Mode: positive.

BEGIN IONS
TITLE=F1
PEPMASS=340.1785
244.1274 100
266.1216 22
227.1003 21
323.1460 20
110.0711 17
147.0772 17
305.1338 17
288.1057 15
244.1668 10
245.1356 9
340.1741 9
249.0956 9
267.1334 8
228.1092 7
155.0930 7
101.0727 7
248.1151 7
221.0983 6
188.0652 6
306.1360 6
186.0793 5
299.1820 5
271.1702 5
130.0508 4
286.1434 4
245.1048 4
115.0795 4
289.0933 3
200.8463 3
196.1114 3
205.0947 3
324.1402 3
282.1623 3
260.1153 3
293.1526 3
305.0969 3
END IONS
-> Ion formula probably C18H22N5O2+. A better scan would help confirm this. Some main peaks are unassigned, so the spectrum may be mixed. Eluted at 1.2 min.

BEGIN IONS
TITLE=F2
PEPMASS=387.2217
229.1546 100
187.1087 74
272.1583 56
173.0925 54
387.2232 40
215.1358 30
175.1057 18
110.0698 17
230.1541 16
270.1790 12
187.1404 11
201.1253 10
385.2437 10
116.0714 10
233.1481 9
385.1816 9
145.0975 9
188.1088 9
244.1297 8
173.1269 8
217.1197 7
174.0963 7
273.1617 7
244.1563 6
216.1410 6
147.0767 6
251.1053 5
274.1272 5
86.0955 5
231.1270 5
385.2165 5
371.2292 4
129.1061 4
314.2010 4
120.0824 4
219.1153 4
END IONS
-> Fragment formulas: 272.1583 C12H22N3O4+, 229.1546 C11H21N2O3+, 187.1087 C8H15N2O3+. C17H31N4O6+; most likely C17H30N4O6 as [M+H]+. No structure assigned. Eluted at 1.8 min.

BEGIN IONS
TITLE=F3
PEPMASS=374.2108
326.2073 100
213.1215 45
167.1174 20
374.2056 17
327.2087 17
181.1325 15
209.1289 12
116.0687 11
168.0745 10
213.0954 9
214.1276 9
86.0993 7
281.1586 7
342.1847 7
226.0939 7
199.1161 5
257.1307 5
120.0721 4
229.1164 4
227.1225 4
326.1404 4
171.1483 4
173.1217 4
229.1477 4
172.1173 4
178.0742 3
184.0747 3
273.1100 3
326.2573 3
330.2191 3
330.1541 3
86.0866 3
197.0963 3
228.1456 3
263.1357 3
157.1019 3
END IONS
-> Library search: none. Candidate ion formulas, none certain: C17H32N3O4S+, score 0.08. Precursor loses CH4S to 326.2073. By mass alone: 116.0687 C5H10NO2+. Eluted at 3.4 min.

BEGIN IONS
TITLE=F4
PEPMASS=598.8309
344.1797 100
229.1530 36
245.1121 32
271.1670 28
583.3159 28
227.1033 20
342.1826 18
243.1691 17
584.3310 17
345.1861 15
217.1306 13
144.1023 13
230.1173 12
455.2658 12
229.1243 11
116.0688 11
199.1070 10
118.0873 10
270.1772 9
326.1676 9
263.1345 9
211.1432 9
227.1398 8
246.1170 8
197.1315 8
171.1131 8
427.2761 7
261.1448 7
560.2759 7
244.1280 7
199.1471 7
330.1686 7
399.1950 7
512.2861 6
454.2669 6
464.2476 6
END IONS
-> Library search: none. Formula: undetermined. By mass alone: 118.0873 C5H12NO2+, 116.0688 C5H10NO2+. Eluted at 3.7 min.

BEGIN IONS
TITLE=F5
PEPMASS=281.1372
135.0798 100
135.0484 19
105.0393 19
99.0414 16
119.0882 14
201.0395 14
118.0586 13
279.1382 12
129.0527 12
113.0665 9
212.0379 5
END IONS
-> Peaks explained: 135.0798 C9H11O+, 129.0527 C6H9O3+. Ion formula probably C15H21O5+. Eluted at 5.2 min.

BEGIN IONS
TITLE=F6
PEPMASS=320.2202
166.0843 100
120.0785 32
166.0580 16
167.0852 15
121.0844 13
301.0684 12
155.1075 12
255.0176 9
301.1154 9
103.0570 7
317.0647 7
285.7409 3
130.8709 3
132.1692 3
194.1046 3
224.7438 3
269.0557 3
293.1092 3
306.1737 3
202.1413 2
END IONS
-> C19H30NO3+; most likely C19H29NO3 as [M+H]+. No structure assigned. A better scan would help confirm this. Eluted at 5.7 min.
Possible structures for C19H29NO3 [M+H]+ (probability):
  Phe-C10:0, CCCCCCCCCC(=O)NC(Cc1ccccc1)C(=O)O 0.30
  none of these 0.70

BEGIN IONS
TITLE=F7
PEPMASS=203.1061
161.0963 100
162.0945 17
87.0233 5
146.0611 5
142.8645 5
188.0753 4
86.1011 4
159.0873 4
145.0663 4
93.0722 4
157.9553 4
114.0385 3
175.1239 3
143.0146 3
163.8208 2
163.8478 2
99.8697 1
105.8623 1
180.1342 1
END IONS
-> C13H15O2+; most likely C13H14O2 as [M+H]+. No structure assigned. Eluted at 6.1 min.
Possible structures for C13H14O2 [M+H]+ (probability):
  CC(=O)c1ccc2c(c1)C=CC(C)(C)O2 0.29
  octadecanoyl-[ACP], C=C(C)C1Cc2cc(C(C)=O)ccc2O1 0.09
  1-(7-ethyl-3-methyl-1-benzofuran-2-yl)ethanone, CCc1cccc2c(C)c(C(C)=O)oc12 0.05
  none of these 0.57

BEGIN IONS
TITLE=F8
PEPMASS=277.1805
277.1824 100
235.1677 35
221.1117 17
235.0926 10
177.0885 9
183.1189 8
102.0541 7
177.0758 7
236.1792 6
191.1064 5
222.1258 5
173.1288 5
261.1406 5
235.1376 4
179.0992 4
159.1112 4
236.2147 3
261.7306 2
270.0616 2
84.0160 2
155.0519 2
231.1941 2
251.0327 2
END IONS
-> Ion formula probably C17H25O3+. A better scan would help confirm this. Eluted at 6.1 min.

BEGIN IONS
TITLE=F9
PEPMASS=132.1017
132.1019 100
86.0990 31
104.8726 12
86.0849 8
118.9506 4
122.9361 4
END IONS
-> Ion formula C6H14NO2+; adduct and structure open. Eluted at 6.5 min.

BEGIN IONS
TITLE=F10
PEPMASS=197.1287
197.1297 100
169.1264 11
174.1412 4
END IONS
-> Ion formula probably C10H17N2O2+. A better scan would help confirm this. Eluted at 7.0 min.

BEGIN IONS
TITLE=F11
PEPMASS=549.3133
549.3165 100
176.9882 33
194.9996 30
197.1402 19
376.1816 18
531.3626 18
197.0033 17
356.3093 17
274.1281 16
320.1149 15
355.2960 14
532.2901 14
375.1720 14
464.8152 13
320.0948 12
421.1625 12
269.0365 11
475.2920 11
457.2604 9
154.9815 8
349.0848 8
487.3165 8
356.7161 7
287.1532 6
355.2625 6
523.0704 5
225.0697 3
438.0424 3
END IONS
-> Ion formula probably C25H51NaO9P+. Another ion of the same compound would help confirm this. Eluted at 7.1 min.

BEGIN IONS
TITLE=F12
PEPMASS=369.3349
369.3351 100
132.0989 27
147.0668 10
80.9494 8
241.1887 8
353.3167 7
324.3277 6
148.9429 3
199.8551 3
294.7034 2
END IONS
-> Ion formula probably C23H45O3+. May be an in-source fragment. Eluted at 7.6 min.

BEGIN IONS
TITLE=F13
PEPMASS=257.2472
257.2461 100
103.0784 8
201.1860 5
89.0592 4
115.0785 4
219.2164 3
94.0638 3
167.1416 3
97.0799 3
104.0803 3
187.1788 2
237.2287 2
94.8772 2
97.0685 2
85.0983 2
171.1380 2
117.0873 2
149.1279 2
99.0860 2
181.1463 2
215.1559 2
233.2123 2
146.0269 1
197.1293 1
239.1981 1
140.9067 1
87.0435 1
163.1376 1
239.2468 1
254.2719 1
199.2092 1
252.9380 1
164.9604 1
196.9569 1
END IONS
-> Fragments: 201.1860 C12H25O2+, 171.1380 C10H19O2+. Ion formula probably C16H33O2+. Eluted at 7.6 min.

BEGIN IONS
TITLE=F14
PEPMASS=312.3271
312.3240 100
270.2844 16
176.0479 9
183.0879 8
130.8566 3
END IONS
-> Ion formula probably C20H42NO+. A better scan would help confirm this. Eluted at 8.3 min.

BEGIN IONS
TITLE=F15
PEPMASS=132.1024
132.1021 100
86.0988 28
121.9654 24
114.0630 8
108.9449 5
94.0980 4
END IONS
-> Ion formula probably C6H14NO2+. Eluted at 8.6 min.

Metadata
Sample origin: Staphylococcus epidermidis
MS platform: maXis
Sample metadata: material: bacterial culture supernatant extract; medium: Tryptic Soy Broth; extract: methanol; setting: healthy human skin isolate
Dataset: Staphylococcus healthy skin isolates
